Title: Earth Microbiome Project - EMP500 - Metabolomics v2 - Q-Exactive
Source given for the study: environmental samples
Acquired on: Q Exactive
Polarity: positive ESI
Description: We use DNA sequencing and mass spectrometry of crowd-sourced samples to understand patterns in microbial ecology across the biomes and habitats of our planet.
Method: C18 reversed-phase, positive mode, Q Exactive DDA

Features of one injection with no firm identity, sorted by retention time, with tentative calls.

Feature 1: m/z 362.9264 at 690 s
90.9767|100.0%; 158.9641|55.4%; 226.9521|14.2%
Reads as salt cluster ion (C5H5O10Na6+).

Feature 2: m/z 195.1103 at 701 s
66.0588|4.7%; 108.0054|19.5% [C3H3NNaO2+]; 110.0941|13.6% [C5H13NNa+]; 189.1257|6.1%; 195.1101|100.0% [C8H16N2NaO2+ precursor]
Likely formula C8H16N2O2 ([M+Na]+, ion C8H16N2NaO2+).

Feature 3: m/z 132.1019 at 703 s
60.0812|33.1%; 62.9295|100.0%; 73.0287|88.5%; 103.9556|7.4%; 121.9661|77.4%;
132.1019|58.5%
Likely formula C6H14NO2 ([M]+, ion C6H14NO2+).
